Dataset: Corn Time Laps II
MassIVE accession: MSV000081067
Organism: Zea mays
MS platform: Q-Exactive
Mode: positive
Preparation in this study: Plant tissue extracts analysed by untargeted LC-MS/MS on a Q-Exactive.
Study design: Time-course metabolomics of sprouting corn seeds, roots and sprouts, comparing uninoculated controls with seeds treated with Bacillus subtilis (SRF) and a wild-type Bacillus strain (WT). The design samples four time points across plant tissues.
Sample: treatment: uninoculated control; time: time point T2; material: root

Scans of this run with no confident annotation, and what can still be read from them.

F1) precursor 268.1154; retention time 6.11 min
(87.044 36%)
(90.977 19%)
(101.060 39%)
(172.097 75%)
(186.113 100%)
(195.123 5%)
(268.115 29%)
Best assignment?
Ion C11H19NNaO5+, likely [M+Na]+ of C11H19NO5; structure open. Class: Carboxylic acids and derivatives. Another ion of the same compound would help confirm this.

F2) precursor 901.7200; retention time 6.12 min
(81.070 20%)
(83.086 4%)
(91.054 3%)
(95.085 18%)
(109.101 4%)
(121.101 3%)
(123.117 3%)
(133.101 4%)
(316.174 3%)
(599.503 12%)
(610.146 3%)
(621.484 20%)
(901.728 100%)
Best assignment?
Best ion formula, uncertain: C57H98NaO6+.

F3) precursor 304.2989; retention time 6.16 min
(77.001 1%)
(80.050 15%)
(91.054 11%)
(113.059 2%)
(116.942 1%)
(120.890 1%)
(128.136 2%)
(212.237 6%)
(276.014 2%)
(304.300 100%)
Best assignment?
[M]+ of C21H38N; a weak lead is Benzododecinium, CCCCCCCCCCCC[N+](C)(C)Cc1ccccc1 or something close to it.
Chance of each structure for C21H38N [M]+: 0.67 Benzododecinium, CCCCCCCCCCCC[N+](C)(C)Cc1ccccc1; 0.06 Cetylpyridinium, CCCCCCCCCCCCCCCC[n+]1ccccc1; 0.27 other

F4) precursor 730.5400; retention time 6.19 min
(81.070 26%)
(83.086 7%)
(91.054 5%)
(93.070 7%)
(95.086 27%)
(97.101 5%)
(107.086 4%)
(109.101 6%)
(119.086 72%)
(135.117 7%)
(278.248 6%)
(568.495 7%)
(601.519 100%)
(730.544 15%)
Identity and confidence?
Best ion formula, uncertain: C40H77NO8P+. Class: Glycerophospholipids. A better scan would help confirm this.

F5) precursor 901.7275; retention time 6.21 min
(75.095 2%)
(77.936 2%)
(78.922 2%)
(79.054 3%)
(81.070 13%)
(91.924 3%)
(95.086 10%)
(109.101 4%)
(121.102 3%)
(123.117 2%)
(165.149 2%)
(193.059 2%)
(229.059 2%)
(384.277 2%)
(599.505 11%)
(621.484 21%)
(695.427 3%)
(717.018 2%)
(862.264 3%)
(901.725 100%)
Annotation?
Best ion formula, uncertain: C57H98NaO6+.

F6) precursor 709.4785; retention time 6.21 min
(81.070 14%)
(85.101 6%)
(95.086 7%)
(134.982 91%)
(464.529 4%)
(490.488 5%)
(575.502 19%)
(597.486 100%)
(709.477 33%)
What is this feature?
Ion C38H71NaO8P+, likely [M+Na]+ of C38H71O8P; structure open. Class: Glycerophospholipids.
Chance of each structure for C38H71O8P [M+Na]+: 0.30 CCCCCC=CCC=CCCCCCCCC(=O)OC(COC(=O)CCCCCCCCCCCCCCC)COP(=O)(O)OC; 0.05 CCCCCC=CCC=CCCCCCCCC(=O)OCC(COP(=O)(O)OC)OC(=O)CCCCCCCCCCCCCCC (in silico); 0.04 CCCCCCC=CCC=CCCCCCCCC(=O)OC(COC(=O)CCCCCCCCCCCCCC)COP(=O)(O)OC; 0.03 CCCCCC=CCC=CCCCCCCCCCC(=O)OC(COC(=O)CCCCCCCCCCCCC)COP(=O)(O)OC; 0.58 other

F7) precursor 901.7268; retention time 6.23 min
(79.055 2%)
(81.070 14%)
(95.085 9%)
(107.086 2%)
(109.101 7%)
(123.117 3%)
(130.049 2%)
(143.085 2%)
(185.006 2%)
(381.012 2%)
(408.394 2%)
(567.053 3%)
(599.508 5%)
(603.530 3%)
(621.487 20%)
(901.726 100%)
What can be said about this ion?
Best ion formula, uncertain: C57H98NaO6+.

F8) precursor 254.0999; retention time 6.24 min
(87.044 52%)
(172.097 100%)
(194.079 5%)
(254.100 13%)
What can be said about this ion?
[M+Na]+ of C10H17NO5; best candidate, uncertain: 2-[acetyl(2-acetyloxyethyl)amino]ethyl acetate, CC(=O)OCCN(CCOC(C)=O)C(C)=O.
Chance of each structure for C10H17NO5 [M+Na]+: 0.65 2-[acetyl(2-acetyloxyethyl)amino]ethyl acetate, CC(=O)OCCN(CCOC(C)=O)C(C)=O; 0.35 other

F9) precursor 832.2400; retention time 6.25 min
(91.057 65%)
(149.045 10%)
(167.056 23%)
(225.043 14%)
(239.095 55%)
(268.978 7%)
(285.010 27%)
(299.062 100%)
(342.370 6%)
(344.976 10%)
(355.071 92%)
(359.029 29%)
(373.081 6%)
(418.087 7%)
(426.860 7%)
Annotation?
Reads as siloxane background ion.

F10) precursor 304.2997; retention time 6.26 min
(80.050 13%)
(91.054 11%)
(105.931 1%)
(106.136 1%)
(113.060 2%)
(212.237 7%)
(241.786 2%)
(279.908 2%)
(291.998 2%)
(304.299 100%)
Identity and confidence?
Peaks explained: 212.237 C14H30N+, 91.054 C7H7+, 80.050 C5H6N+. [M]+ of C21H38N; a weak lead is Benzododecinium, CCCCCCCCCCCC[N+](C)(C)Cc1ccccc1 or something close to it.
Chance of each structure for C21H38N [M]+: 0.66 Benzododecinium, CCCCCCCCCCCC[N+](C)(C)Cc1ccccc1; 0.06 Cetylpyridinium, CCCCCCCCCCCCCCCC[n+]1ccccc1; 0.28 other

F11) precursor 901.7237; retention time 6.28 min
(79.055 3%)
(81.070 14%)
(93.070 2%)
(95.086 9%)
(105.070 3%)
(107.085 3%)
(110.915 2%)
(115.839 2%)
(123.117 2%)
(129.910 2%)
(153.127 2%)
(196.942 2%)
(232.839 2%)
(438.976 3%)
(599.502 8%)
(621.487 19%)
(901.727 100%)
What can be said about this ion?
Best ion formula, uncertain: C57H98NaO6+.

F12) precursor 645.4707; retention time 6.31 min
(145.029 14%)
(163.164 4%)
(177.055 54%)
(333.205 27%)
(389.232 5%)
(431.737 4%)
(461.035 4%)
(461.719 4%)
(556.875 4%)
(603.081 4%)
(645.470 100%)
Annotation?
Best ion formula, uncertain: C39H65O7+. A better scan would help confirm this.

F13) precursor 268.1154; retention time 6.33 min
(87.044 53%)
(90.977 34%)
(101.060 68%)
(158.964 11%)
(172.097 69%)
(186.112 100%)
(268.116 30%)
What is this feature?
Best ion formula, uncertain: C11H19NNaO5+. Another ion of the same compound would help confirm this.

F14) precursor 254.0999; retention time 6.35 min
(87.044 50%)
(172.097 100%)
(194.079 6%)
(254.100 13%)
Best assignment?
[M+Na]+ of C10H17NO5; best candidate, uncertain: 2-[acetyl(2-acetyloxyethyl)amino]ethyl acetate, CC(=O)OCCN(CCOC(C)=O)C(C)=O.
Chance of each structure for C10H17NO5 [M+Na]+: 0.65 2-[acetyl(2-acetyloxyethyl)amino]ethyl acetate, CC(=O)OCCN(CCOC(C)=O)C(C)=O; 0.35 other

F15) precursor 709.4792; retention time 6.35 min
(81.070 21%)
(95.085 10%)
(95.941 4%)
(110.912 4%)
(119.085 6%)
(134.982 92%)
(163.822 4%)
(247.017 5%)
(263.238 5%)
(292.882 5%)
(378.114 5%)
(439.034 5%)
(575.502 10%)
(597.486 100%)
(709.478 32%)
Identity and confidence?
Ion C38H71NaO8P+, likely [M+Na]+ of C38H71O8P; structure open. Class: Glycerophospholipids.
Chance of each structure for C38H71O8P [M+Na]+: 0.30 CCCCCC=CCC=CCCCCCCCC(=O)OC(COC(=O)CCCCCCCCCCCCCCC)COP(=O)(O)OC; 0.05 CCCCCC=CCC=CCCCCCCCC(=O)OCC(COP(=O)(O)OC)OC(=O)CCCCCCCCCCCCCCC (in silico); 0.04 CCCCCCC=CCC=CCCCCCCCC(=O)OC(COC(=O)CCCCCCCCCCCCCC)COP(=O)(O)OC; 0.03 CCCCCC=CCC=CCCCCCCCCCC(=O)OC(COC(=O)CCCCCCCCCCCCC)COP(=O)(O)OC; 0.58 other
